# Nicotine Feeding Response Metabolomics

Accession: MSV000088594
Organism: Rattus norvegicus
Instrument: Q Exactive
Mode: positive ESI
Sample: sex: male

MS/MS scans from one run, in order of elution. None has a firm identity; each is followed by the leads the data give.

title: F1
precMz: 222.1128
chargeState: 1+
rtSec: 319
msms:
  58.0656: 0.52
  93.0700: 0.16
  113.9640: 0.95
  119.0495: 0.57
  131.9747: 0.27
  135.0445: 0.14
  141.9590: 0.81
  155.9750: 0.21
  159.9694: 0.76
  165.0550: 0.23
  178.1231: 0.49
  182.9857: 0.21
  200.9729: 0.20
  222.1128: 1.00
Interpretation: Tentative composition C12H16NO3+. Some main peaks are unassigned, so the spectrum may be mixed.

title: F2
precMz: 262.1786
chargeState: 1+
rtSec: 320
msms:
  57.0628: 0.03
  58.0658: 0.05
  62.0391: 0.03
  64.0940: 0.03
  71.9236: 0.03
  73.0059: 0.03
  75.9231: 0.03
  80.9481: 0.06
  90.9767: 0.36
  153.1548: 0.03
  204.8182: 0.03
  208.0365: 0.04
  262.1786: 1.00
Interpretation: Reads as inorganic or metal-containing ion. This scan alone may not settle the call. Confidence 0.78.

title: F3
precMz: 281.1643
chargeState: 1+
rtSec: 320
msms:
  57.0704: 0.18  # C4H9+
  69.0703: 0.13  # C5H9+
  82.9451: 0.45
  83.0858: 0.20  # C6H11+
  90.9768: 0.14
  137.0965: 0.13  # C9H13O+
  168.1748: 0.15
  188.1075: 0.14  # C12H14NO+ (C6H7N lost)
  224.0946: 0.18  # C14H12N2O+•
  225.1026: 0.95  # C14H13N2O+ (C4H8 lost)
  234.9618: 0.22
  238.1101: 0.33  # C15H14N2O+•
  239.1181: 0.55  # C15H15N2O+ (C3H6 lost)
  281.1645: 1.00  # C18H21N2O+ precursor
Interpretation: Tentative composition C18H21N2O+. Confidence 0.74.

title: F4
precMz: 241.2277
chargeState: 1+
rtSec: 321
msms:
  61.0402: 0.18
  69.0702: 0.23  # C5H9+
  73.0400: 0.97  # C2H5N2O+
  83.0857: 0.15  # C6H11+
  90.9767: 0.11
  95.0856: 0.11  # C7H11+
  97.1013: 0.13  # C7H13+
  100.1122: 0.16  # C6H14N+
  131.9747: 0.18
  159.9693: 0.17
  177.9800: 0.12
  198.2226: 0.21  # C13H28N+ (HNCO lost)
  200.9964: 0.11
  241.2276: 1.00  # C14H29N2O+ precursor
Interpretation: Ion C14H29N2O+, likely [M+H]+ of C14H28N2O; structure open. Confidence 0.85.
Structure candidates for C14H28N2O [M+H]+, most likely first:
  5,5-dipentyl-1,3-diazinan-2-one, CCCCCC1(CCCCC)CNC(=O)NC1 (0.08)
  4-undecylimidazolidin-2-one, CCCCCCCCCCCC1CNC(=O)N1 (0.08)
  other (0.84)

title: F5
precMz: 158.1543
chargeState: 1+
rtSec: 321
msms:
  57.0704: 0.08  # C4H9+
  70.0655: 0.07  # C4H8N+ (C5H12O lost)
  72.0811: 0.25  # C4H10N+ (C5H10O lost)
  90.9768: 0.20
  98.0966: 0.15  # C6H12N+ (C3H8O lost)
  102.0916: 0.33  # C5H12NO+ (C4H8 lost)
  113.9640: 0.15
  114.0917: 0.06  # C6H12NO+ (C3H8 lost)
  115.1233: 0.06
  125.0028: 0.04
  128.9511: 0.03
  131.9746: 0.11
  141.1389: 0.06
  158.1542: 1.00  # C9H20NO+ precursor
Interpretation: Ion C9H20NO+, likely [M+H]+ of C9H19NO; structure open. Confidence 0.89.
Structure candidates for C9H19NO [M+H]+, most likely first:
  N-(2-methylpropyl)pentanamide, CCCCC(=O)NCC(C)C (0.11)
  3-methyl-N-(2-methylpropyl)butanamide, CC(C)CNC(=O)CC(C)C (0.08)
  N,N-dibutylformamide, CCCCN(C=O)CCCC (0.04)
  other (0.77)

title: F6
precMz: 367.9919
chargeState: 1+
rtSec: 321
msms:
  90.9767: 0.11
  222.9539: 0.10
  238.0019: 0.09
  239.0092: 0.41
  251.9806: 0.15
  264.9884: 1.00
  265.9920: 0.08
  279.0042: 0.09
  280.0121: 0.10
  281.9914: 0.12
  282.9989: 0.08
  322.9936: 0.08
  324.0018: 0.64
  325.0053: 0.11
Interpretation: Reads as metal adduct ion. Confidence 0.78.

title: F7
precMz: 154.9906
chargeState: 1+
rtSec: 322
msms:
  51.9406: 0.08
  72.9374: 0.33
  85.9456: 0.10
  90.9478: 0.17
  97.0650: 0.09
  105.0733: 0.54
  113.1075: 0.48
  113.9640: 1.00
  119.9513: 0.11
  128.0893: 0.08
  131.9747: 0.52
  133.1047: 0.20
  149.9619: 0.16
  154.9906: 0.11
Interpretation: Probably not a sample metabolite as such: iron adduct ion, FeC4H7N2O+. Confidence 0.95.

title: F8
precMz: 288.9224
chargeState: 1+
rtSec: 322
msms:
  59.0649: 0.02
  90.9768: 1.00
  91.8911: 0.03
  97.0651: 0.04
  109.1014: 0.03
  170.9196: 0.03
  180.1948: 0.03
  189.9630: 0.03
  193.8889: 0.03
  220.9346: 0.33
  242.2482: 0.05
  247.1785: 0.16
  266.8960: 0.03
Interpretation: Reads as inorganic or metal-containing ion. This scan alone may not settle the call. Confidence 0.78.

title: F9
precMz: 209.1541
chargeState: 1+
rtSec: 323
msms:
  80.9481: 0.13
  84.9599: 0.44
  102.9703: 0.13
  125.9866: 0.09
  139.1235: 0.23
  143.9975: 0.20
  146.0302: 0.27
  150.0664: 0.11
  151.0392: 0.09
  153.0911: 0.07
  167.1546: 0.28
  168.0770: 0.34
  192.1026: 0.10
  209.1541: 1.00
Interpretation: Composition C13H21O2+; not identified further. This scan alone may not settle the call. Some main peaks are unassigned, so the spectrum may be mixed.

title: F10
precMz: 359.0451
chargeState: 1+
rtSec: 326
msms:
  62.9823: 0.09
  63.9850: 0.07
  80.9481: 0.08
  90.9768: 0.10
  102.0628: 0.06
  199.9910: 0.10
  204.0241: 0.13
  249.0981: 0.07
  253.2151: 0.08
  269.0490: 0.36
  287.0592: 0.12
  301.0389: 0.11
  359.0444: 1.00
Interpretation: Ranked ion formulas (unconfirmed): C15H11N4O5S+ (score 0.21, explains 56%).

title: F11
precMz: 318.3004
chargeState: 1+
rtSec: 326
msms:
  55.0548: 0.11  # C4H7+
  59.0497: 0.17  # C3H7O+
  69.0703: 0.11  # C5H9+
  90.9767: 0.10
  95.0492: 0.21  # C6H7O+
  95.0855: 0.11  # C7H11+
  97.0649: 0.47  # C6H9O+
  99.0443: 0.18  # C5H7O2+
  101.0598: 0.14  # C5H9O2+
  111.0806: 0.11  # C7H11O+
  113.0599: 0.34  # C6H9O2+
  123.0806: 0.10  # C8H11O+
  270.2794: 0.27  # C17H36NO+ (CH4O2 lost)
  318.3006: 1.00  # C18H40NO3+ precursor
Interpretation: Tentative composition C18H40NO3+. Confidence 0.77.

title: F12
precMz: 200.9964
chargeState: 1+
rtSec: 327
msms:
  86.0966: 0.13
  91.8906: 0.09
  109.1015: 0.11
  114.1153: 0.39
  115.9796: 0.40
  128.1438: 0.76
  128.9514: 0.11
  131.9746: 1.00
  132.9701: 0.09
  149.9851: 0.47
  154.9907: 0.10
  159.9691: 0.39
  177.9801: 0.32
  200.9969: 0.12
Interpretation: Reads as inorganic or metal-containing ion. Confidence 0.80.

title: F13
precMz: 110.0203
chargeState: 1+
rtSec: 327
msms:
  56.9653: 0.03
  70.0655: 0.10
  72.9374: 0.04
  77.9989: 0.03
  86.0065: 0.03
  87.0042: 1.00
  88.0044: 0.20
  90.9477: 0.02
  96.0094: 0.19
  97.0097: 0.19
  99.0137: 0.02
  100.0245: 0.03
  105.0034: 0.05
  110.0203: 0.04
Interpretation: Probably not a sample metabolite as such: magnesium adduct ion, MgC2H4N3O+. Confidence 0.91.

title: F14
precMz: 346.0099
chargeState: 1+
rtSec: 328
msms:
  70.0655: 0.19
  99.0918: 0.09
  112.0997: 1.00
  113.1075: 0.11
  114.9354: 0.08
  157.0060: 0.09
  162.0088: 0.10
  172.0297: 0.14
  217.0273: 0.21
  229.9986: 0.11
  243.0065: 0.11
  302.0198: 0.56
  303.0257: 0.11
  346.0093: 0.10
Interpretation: Precursor loses CO2 to 302.0198. By mass alone: 113.1075 C6H13N2+, 99.0918 C5H11N2+, 70.0655 C4H8N+. Often a marker: 70.0655 (proline immonium); isomers are possible.

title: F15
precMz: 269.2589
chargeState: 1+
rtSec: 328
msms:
  55.0547: 0.06  # C4H7+
  57.0704: 0.07  # C4H9+
  61.0401: 0.14
  69.0702: 0.19  # C5H9+
  71.0858: 0.07  # C5H11+
  73.0400: 0.73  # C2H5N2O+
  80.9480: 0.04
  83.0857: 0.19  # C6H11+
  95.0856: 0.05  # C7H11+
  97.1014: 0.18  # C7H13+
  111.1170: 0.05  # C8H15+
  167.0858: 0.12
  226.2531: 0.16  # C15H32N+ (HNCO lost)
  269.2586: 1.00  # C16H33N2O+ precursor
Interpretation: Ion C16H33N2O+, likely [M+H]+ of C16H32N2O; structure open. Confidence 0.79.

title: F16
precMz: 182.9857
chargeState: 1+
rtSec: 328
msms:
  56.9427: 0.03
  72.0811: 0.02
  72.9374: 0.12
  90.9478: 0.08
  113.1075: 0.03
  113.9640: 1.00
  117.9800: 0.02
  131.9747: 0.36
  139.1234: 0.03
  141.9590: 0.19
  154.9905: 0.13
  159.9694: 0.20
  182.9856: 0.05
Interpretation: Reads as inorganic or metal-containing ion. Confidence 0.80.

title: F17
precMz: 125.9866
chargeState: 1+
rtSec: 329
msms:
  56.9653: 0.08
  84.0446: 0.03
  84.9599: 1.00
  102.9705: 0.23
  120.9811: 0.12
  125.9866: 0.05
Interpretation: Probably not a sample metabolite as such: calcium adduct ion, CaC3H4NO2+. Confidence 0.65.

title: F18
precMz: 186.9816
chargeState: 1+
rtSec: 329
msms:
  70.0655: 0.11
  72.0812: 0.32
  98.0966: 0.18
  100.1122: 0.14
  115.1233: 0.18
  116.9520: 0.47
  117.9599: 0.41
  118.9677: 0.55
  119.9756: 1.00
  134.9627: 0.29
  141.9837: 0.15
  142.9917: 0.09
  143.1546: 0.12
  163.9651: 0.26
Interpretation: Reads as inorganic or metal-containing ion. Confidence 0.80.

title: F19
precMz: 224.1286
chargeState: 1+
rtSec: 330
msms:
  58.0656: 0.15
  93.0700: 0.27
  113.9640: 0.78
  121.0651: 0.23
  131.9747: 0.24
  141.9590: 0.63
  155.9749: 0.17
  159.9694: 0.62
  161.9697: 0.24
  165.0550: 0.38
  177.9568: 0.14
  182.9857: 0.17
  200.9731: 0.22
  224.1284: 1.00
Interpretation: Tentative composition C12H18NO3+. The call may need more than this one scan. Some main peaks are unassigned, so the spectrum may be mixed.

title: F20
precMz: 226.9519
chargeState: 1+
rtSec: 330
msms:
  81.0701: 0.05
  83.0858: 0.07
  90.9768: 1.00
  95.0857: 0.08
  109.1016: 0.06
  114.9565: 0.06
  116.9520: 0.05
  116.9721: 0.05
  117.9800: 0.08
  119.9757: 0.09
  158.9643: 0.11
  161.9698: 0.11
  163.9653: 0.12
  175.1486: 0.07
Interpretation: Reads as inorganic or metal-containing ion. Confidence 0.80.

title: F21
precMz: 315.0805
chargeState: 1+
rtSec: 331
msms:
  64.9779: 0.03
  70.0655: 0.03  # C4H8N+
  88.0758: 0.21  # C4H10NO+
  90.9769: 0.03
  91.8913: 0.02
  106.0866: 0.06  # C4H12NO2+
  123.0810: 0.02  # C8H11O+
  123.1171: 0.02
  155.8537: 0.02
  182.0430: 0.06  # C6H9NNaO4+
  255.2321: 0.08
  257.0755: 0.04  # C8H14N2NaO6+ (C2H2O2 lost)
  289.0627: 0.02
  315.0803: 1.00  # C10H16N2NaO8+ precursor
Interpretation: Likely EDTA, O=C(O)CN(CCN(CC(=O)O)CC(=O)O)CC(=O)O (C10H16N2O8, [M+Na]+). Class: Carboxylic acids and derivatives. Confidence 0.79.
Structure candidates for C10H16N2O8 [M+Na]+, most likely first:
  EDTA, O=C(O)CN(CCN(CC(=O)O)CC(=O)O)CC(=O)O (0.79)
  O=CC(O)N(CCN(CC(=O)O)CC(=O)O)CC(=O)O (0.06)
  C=C(OO)N(CCN(CC(=O)O)CC(=O)O)C(=C)OO (0.04)
  other (0.11)

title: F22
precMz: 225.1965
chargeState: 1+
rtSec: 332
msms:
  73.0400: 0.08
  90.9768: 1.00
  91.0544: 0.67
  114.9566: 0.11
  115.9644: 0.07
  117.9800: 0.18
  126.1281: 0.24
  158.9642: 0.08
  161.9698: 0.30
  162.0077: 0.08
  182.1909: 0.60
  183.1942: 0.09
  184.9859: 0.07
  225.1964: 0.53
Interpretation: Tentative composition C13H25N2O+. The call may need more than this one scan.

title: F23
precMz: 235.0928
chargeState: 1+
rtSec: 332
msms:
  56.0500: 0.26  # C3H6N+
  74.0604: 0.04
  90.9766: 0.04
  102.0551: 1.00  # C4H8NO2+
  103.0582: 0.03
  107.0494: 0.09  # C7H7O+
  132.0659: 0.27  # C5H10NO3+
  135.0808: 0.16
  160.0605: 0.38  # C6H10NO4+ (C2H5NO2 lost)
  172.9780: 0.10
  175.1120: 0.04
  189.0875: 0.21  # C7H13N2O4+ (CH2O2 lost)
  217.0823: 0.13  # C8H13N2O5+ (H2O lost)
  235.0926: 0.34  # C8H15N2O6+ precursor
Interpretation: Tentatively Ethylenediaminetriacetic acid, O=C(O)CNCCN(CC(=O)O)CC(=O)O (C8H14N2O6, [M+H]+). Class: Carboxylic acids and derivatives. Confidence 0.69.
Structure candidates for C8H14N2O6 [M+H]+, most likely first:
  Ethylenediaminetriacetic acid, O=C(O)CNCCN(CC(=O)O)CC(=O)O (0.69)
  other (0.31)

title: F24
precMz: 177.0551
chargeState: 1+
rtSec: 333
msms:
  56.0501: 0.16
  58.0656: 0.26
  88.0217: 0.29
  91.0543: 0.19  # C7H7+ (C3H2O3 lost)
  91.9359: 0.06
  92.9061: 0.05
  102.0551: 0.45
  117.0703: 0.06
  119.0494: 0.64  # C8H7O+ (C2H2O2 lost)
  146.9620: 0.10
  149.0237: 1.00  # C8H5O3+ (C2H4 lost)
  150.0273: 0.07
  159.1165: 0.08
  161.0646: 0.07
Interpretation: Ion C10H9O3+, likely [M+H]+ of C10H8O3; structure open. This scan alone may not settle the call. Confidence 0.76.
Structure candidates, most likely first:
  6H-[1,3]dioxolo[4,5-g]chromene, C1=Cc2cc3c(cc2OC1)OCO3 as [M+H]+ (0.09)
  Monoethyl phthalate, CCOC(=O)c1ccccc1C(=O)O as [M+H-H2O]+ (0.06)
  6,7-dihydrocyclopenta[g][1,3]benzodioxol-8-one, O=C1CCc2ccc3c(c21)OCO3 as [M+H]+ (0.04)
  other (0.81)

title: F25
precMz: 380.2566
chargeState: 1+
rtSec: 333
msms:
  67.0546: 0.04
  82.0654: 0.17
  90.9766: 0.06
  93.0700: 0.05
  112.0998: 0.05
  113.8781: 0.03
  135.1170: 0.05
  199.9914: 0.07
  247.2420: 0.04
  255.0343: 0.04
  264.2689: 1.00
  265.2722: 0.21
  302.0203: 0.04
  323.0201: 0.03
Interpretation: Composition C18H39NO5P+; not identified further. This scan alone may not settle the call. Some main peaks are unassigned, so the spectrum may be mixed.

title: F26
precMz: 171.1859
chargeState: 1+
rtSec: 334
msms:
  72.0448: 0.04
  72.0811: 0.12  # C4H10N+ (C6H13N lost)
  86.0966: 0.07  # C5H12N+ (C5H11N lost)
  88.9528: 0.07
  89.0711: 0.07
  100.1122: 1.00  # C6H14N+ (C4H9N lost)
  101.1156: 0.07
  106.9634: 0.02
  113.1075: 0.12  # C6H13N2+ (C4H10 lost)
  128.1438: 0.06  # C8H18N+ (C2H5N lost)
  142.1469: 0.45
  143.1502: 0.04
  149.9404: 0.04
  171.1858: 0.13  # C10H23N2+ precursor
Interpretation: Ion C10H23N2+, likely [M+H]+ of C10H22N2; structure open. Confidence 0.89.
Structure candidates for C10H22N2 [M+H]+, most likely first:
  N,N,N',N'-tetraethylethene-1,2-diamine, CCN(C=CN(CC)CC)CC (0.16)
  other (0.84)

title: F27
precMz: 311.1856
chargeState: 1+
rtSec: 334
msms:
  57.0704: 0.17  # C4H9+
  91.8900: 0.06
  153.0548: 0.06  # C8H9O3+
  181.0499: 0.08  # C9H9O4+
  209.1177: 1.00  # C12H17O3+
  210.1211: 0.13
  221.1176: 0.08  # C13H17O3+ (C4H10O2 lost)
  237.1124: 0.85  # C13H17O4+ (C4H10O lost)
  238.1160: 0.13
  248.9002: 0.11
  255.1232: 0.17  # C13H19O5+ (C4H8 lost)
  266.9108: 0.06
  293.1748: 0.08  # C17H25O4+ (H2O lost)
  311.1859: 0.07  # C17H27O5+ precursor
Interpretation: Ion C17H27O5+, likely [M+H]+ of C17H26O5; structure open. Confidence 0.80.

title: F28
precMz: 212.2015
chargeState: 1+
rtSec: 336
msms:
  69.0703: 0.03  # C5H9+
  72.0811: 0.02  # C4H10N+
  73.0399: 0.13
  83.0858: 0.06  # C6H11+
  88.0759: 0.07  # C4H10NO+
  96.0809: 0.03  # C6H10N+
  97.1012: 0.04  # C7H13+
  100.1122: 0.03  # C6H14N+
  126.1281: 0.04  # C8H16N+ (C5H10O lost)
  141.1391: 0.05
  149.9408: 0.03
  167.1544: 0.03
  170.1542: 0.05  # C10H20NO+ (C3H6 lost)
  212.2014: 1.00  # C13H26NO+ precursor
Interpretation: Ion C13H26NO+, likely [M+H]+ of C13H25NO; structure open. Confidence 0.93.
Structure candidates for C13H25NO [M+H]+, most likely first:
  N-Ethyl-4-menthane-3-carboxamide, CCNC(=O)C1CC(C)CCC1C(C)C (0.30)
  azacyclotetradecan-2-one, O=C1CCCCCCCCCCCCN1 (0.22)
  N,N,5-trimethyl-2-propan-2-ylcyclohexane-1-carboxamide, CC1CCC(C(C)C)C(C(=O)N(C)C)C1 (0.04)
  other (0.44)

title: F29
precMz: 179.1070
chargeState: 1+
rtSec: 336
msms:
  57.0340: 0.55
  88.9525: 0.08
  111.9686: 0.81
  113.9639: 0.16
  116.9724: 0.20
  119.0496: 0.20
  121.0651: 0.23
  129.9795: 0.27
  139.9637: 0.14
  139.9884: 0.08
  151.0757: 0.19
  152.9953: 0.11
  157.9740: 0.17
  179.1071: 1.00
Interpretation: Tentative composition C11H15O2+.
